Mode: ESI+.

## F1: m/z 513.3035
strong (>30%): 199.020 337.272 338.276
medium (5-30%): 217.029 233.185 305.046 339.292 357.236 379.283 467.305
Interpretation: Ion formula probably C25H46NaO9+. A better scan would help confirm this. Eluted at 6.9 min.

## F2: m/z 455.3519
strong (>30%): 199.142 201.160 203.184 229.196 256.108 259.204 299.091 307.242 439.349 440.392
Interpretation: Fragment formulas: 307.242 C23H31+, 259.204 C18H27O+. Ion formula probably C30H47O3+. Some main peaks are unassigned, so the spectrum may be mixed. Eluted at 7.7 min.

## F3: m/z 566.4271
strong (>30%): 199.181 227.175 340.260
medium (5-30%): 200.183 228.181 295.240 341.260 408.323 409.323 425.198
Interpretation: Assigned ions: 227.175 C12H23N2O2+, 199.181 C11H23N2O+. [M+H]+ of C30H55N5O5; a weak lead is Viscumamide, CCC(C)C1NC(=O)C(CC(C)C)NC(=O)C(C(C)CC)NC(=O)C(CC(C)C)NC(=O)C(CC(C)C)NC1=O or something close to it. Confidence 0.51. Eluted at 6.7 min.
Possible structures for C30H55N5O5 [M+H]+ (probability): CC(C)CC1NC(=O)C(CC(C)C)NC(=O)C(CC(C)C)NC(=O)C(CC(C)C)NC(=O)C(CC(C)C)NC1=O: 0.19; Viscumamide, CCC(C)C1NC(=O)C(CC(C)C)NC(=O)C(C(C)CC)NC(=O)C(CC(C)C)NC(=O)C(CC(C)C)NC1=O: 0.13; Clavatustide C, CCC(C)C1NC(=O)C(CC(C)C)NC(=O)C(CC(C)C)NC(=O)C(CC(C)C)NC(=O)C(C(C)CC)NC1=O: 0.07; Cyclo-(L-Ile-Leu-Leu-Leu-Leu), CCC(C)C1NC(=O)C(CC(C)C)NC(=O)C(CC(C)C)NC(=O)C(CC(C)C)NC(=O)C(CC(C)C)NC1=O: 0.07; not listed: 0.54

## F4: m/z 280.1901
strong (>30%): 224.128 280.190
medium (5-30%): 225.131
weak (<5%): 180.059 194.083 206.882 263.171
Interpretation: C16H26NO3+; most likely C16H25NO3 as [M+H]+. No structure assigned. A better scan would help confirm this. Confidence 0.72. Eluted at 6.5 min.

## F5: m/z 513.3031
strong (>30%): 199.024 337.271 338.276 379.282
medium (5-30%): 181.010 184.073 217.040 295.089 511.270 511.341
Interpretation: Main product ions: 337.271 C19H38NaO3+, 199.024 C8H7O6+. Ion formula probably C25H46NaO9+. Confidence 0.75. Eluted at 6.9 min.

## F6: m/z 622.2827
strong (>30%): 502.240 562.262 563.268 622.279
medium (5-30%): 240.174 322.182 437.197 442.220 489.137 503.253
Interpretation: Ion formula probably C29H45NNaO12+. Confidence 0.54. Eluted at 5.9 min.

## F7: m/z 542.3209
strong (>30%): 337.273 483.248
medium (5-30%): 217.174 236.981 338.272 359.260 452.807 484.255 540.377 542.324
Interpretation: A weak lead: LPC 18:2, C26H50NO7P, [M+Na]+. Confidence 0.57. Eluted at 6.2 min.

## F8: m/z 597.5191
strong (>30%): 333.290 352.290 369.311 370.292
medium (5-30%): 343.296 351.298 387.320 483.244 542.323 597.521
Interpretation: Ion formula probably C35H69N2O5+. Eluted at 6.3 min.

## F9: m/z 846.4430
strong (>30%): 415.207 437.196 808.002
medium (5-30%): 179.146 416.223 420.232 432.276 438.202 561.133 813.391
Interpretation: Ion formula probably C48H64NO12+. Another ion of the same compound would help confirm this. Eluted at 5.9 min.

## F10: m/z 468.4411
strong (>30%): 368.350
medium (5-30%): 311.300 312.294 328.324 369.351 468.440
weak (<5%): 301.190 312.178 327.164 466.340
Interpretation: The ion is C29H58NO3+. A better scan would help confirm this. Eluted at 8.1 min.

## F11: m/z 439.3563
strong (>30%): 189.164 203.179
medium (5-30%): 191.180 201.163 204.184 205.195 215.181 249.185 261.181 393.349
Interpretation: The ion is C30H47O2+. A better scan would help confirm this. Confidence 0.95. Eluted at 7.9 min.

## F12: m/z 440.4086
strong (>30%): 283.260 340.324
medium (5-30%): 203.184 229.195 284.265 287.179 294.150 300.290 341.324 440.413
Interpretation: Ion formula probably C27H54NO3+. A better scan would help confirm this. Eluted at 7.4 min.

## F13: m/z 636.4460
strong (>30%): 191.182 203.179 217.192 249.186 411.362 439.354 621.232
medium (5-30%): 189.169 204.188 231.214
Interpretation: Fragments: 411.362 C29H47O+, 203.179 C15H23+. [M+NH4]+ of C36H58O8; probably CC1(C)CCC2(C(=O)OC3OC(CO)C(O)C(O)C3O)CCC3(C)C(=CCC4C5(C)CCC(O)C(C)(C)C5CCC43C)C2C1 or a near isomer. Eluted at 6.3 min.

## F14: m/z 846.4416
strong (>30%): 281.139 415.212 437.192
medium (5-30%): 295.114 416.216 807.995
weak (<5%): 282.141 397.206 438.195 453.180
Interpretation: Ion formula probably C48H64NO12+. Another ion of the same compound would help confirm this. Confidence 0.76. Eluted at 5.8 min.

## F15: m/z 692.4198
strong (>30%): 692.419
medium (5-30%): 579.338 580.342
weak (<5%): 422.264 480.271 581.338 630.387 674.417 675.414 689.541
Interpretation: Ion formula probably C33H59N5NaO9+. Confidence 0.57. Eluted at 7.0 min.
Possible structures for C33H59N5O9 [M+Na]+ (probability): Stephensiolide I, CCCCCCCCCCCC(=O)NC1C(=O)NC(CO)C(=O)NC(CO)C(=O)NC(C(C)C)C(=O)NC(C(C)CC)C(=O)OC1C: 0.18; not listed: 0.82

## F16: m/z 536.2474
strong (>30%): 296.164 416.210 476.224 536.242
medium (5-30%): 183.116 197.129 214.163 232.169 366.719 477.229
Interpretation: Ion formula probably C25H39NNaO10+. A better scan would help confirm this. Eluted at 5.7 min.

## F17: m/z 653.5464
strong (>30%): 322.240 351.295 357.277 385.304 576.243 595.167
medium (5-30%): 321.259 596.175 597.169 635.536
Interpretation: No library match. Formula: undetermined. Neutral losses: H2O to 635.536. Eluted at 7.3 min.

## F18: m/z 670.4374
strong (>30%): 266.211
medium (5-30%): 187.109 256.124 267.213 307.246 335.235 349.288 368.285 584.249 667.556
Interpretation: Ion formula probably C33H60N5O9+. A better scan would help confirm this. Confidence 0.72. Eluted at 6.3 min.
Possible structures for C33H59N5O9 [M+H]+ (probability): Stephensiolide I, CCCCCCCCCCCC(=O)NC1C(=O)NC(CO)C(=O)NC(CO)C(=O)NC(C(C)C)C(=O)NC(C(C)CC)C(=O)OC1C: 0.24; not listed: 0.76

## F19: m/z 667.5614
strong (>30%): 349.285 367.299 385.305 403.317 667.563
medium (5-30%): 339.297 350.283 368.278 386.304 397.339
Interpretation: C39H75N2O6+; most likely C39H74N2O6 as [M+H]+. No structure assigned. Confidence 0.84. Eluted at 7.4 min.

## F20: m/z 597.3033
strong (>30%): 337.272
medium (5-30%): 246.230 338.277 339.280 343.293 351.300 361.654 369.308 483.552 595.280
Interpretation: A weak lead: LPI 18:2, C27H49O12P, [M+H]+. A better scan would help confirm this. Confidence 0.56. Eluted at 6.0 min.

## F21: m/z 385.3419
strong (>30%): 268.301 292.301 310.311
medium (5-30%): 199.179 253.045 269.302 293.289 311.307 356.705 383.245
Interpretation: Ion formula probably C22H45N2O3+. Confidence 0.85. Eluted at 7.2 min.

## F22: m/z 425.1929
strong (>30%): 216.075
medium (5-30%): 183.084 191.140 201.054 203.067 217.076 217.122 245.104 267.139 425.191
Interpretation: Fragments: 267.139 C18H19O2+, 217.122 C14H17O2+, 203.067 C10H12NaO3+, 201.054 C12H9O3+, 191.140 C11H20NaO+. Ion formula probably C23H30NaO6+. Confidence 0.57. Eluted at 6.7 min.
Possible structures for C23H30O6 [M+Na]+ (probability): C=CCc1cc(OC)c(OC(C)Cc2cc(OC)c(OC)c(OC)c2)c(OC)c1: 0.29; C=CCc1cc(OC)c(OC(C)C(OCC)c2ccc(O)c(OC)c2)c(OC)c1: 0.20; not listed: 0.51

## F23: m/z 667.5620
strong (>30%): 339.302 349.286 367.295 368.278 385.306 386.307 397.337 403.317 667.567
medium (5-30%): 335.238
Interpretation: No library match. Candidate ion formulas, none certain: C39H75N2O6+ (score 0.23, explains 54%). Eluted at 7.1 min.

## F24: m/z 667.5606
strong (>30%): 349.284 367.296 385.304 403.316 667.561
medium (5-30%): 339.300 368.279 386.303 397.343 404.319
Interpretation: C39H75N2O6+; most likely C39H74N2O6 as [M+H]+. No structure assigned. Confidence 0.85. Eluted at 7.6 min.

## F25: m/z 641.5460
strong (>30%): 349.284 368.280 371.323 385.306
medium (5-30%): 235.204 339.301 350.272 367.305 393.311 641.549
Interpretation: Ion formula probably C37H73N2O6+. Confidence 0.57. Eluted at 6.7 min.

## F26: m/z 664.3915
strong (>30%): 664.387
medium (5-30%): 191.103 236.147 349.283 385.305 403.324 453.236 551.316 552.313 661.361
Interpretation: Ion formula probably C31H55N5NaO9+. A better scan would help confirm this. Confidence 0.76. Eluted at 6.4 min.
Possible structures for C31H55N5O9 [M+Na]+ (probability): Stephensiolide D, CCCCCCCCCC(=O)NC1C(=O)NC(CO)C(=O)NC(CO)C(=O)NC(C(C)C)C(=O)NC(C(C)CC)C(=O)OC1C: 0.26; CCCCCCC1OC(=O)CN=C(O)C(C(C)O)N=C(O)C(CO)N=C(O)C(C(C)C)N=C(O)C(CC(C)C)N(C)C(=O)C1C: 0.06; CCCCCCC1OC(=O)CNC(=O)C(C(C)O)NC(=O)C(CO)NC(=O)C(C(C)CC)NC(=O)C(CC(C)C)NC(=O)C1C: 0.04; not listed: 0.64

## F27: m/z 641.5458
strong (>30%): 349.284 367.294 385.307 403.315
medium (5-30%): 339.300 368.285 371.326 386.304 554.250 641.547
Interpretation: Fragment formulas: 385.307 C21H41N2O4+, 349.284 C21H37N2O2+. C37H73N2O6+; most likely C37H72N2O6 as [M+H]+. No structure assigned. Confidence 0.82. Eluted at 8.0 min.

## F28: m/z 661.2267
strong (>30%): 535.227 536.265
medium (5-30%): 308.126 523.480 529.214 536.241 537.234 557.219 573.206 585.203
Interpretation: Ion formula probably C35H34N4NaO8+. Another ion of the same compound would help confirm this. Eluted at 7.4 min.

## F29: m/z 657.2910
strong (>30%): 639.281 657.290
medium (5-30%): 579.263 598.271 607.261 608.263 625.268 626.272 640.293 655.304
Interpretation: Ion formula probably C36H41N4O8+. Eluted at 7.6 min.

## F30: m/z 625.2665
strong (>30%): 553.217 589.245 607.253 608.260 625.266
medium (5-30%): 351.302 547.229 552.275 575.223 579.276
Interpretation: Ion formula probably C35H37N4O7+. Confidence 0.83. Eluted at 7.6 min.

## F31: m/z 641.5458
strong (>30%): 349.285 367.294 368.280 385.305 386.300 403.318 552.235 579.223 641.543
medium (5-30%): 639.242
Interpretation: C37H73N2O6+; most likely C37H72N2O6 as [M+H]+. No structure assigned. Eluted at 7.4 min.

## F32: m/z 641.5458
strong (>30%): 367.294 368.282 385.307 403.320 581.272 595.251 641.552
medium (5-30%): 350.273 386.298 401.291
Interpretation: Fragment formulas: 401.291 C22H41O6+, 385.307 C21H41N2O4+, 367.294 C21H39N2O3+. Ion formula probably C37H73N2O6+. Eluted at 6.7 min.

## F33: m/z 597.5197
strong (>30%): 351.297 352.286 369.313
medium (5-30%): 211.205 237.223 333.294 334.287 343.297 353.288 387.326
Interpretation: Ion formula probably C35H69N2O5+. The call may need more than this one scan. Eluted at 6.8 min.

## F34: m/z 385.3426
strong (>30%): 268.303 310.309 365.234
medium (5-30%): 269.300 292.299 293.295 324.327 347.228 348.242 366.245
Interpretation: Ion formula probably C22H45N2O3+. Some main peaks are unassigned, so the spectrum may be mixed. Eluted at 7.2 min.

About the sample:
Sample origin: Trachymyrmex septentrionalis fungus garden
Instrument: maXis
Material: fungus garden
Method: C18 reversed phase, ESI, maXis Q-TOF
Extract: dichloromethane/methanol
Project: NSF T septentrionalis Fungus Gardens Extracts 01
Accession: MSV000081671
